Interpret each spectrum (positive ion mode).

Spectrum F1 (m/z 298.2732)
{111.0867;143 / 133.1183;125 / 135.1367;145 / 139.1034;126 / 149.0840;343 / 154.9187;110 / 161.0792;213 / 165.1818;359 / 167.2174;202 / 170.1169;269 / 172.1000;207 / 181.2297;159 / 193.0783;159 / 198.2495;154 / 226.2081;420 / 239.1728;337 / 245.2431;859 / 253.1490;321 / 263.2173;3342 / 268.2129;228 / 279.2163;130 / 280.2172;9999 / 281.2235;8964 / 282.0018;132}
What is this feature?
Best ion formula, uncertain: C18H36NO2+. A better scan would help confirm this. Much of the strong signal is not assigned to this ion. Eluted at 11.1 min.

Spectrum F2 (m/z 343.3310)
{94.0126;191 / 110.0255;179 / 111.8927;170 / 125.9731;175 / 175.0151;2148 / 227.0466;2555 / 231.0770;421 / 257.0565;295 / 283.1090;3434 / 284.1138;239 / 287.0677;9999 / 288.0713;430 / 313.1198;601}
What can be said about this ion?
Best ion formula, uncertain: C20H43N2O2+. A better scan would help confirm this. Eluted at 11.7 min.

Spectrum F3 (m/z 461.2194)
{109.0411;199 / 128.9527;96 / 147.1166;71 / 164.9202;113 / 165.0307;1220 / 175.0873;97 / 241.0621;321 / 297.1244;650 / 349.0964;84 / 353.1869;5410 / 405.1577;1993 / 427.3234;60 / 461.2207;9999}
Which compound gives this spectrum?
Neutral losses: C4H8 to 405.1577. Ranked ion formulas (unconfirmed): C22H39O6P2+ (score 0.28, explains 89%). Eluted at 10.9 min.

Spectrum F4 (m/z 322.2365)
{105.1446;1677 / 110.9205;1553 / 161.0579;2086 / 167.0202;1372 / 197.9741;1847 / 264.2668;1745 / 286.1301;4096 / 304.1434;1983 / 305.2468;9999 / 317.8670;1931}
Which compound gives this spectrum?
Best ion formula, uncertain: C19H32NO3+. A better scan would help confirm this. Eluted at 11.1 min.

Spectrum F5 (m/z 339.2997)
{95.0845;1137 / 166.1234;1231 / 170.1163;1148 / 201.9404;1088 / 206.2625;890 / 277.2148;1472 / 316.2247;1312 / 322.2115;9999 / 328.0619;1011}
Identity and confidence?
The ion is C20H39N2O2+. A better scan would help confirm this. Eluted at 11.6 min.

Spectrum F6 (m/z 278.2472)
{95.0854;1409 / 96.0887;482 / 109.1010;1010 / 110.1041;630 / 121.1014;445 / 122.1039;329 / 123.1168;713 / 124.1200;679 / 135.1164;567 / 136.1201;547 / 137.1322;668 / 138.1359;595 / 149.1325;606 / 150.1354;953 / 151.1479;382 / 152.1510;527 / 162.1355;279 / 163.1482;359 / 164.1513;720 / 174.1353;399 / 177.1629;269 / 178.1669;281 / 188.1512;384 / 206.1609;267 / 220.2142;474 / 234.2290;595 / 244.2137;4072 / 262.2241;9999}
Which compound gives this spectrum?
The ion is C18H32NO+. A better scan would help confirm this. Much of the strong signal is not assigned to this ion. Eluted at 11.3 min.

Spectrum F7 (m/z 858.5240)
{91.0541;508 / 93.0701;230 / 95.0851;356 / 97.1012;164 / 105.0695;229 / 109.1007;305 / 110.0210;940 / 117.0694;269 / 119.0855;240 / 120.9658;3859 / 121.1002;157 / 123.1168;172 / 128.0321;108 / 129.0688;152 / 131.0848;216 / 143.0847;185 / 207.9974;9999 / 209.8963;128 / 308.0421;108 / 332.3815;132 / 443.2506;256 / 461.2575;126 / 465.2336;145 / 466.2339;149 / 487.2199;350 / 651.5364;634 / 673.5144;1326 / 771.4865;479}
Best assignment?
C46H78NNaO10P+; most likely C46H78NO10P as [M+Na]+. No structure assigned. Estimated probability 0.79. Eluted at 11.3 min.
Peaks: 651.5364: C43H71O4+; 207.9974: C3H8NNaO6P+; 110.0210: C3H5NNaO2+; 91.0541: C7H7+

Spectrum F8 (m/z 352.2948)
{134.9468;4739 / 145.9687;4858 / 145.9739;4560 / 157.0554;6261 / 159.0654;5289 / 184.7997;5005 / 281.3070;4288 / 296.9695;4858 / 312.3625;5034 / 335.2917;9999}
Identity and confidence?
Best ion formula, uncertain: C20H38N3O2+. A better scan would help confirm this. Eluted at 11.0 min.

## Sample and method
Species: Mus musculus
MS platform: LTQ Orbitrap Velos
Method: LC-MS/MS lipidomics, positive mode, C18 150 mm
Extract: MPLEx chloroform/methanol, lipid phase
Strain: C57BL/6J
Material: brain cortex
Treatment: mock (PBS)
Time: 1 days
Study: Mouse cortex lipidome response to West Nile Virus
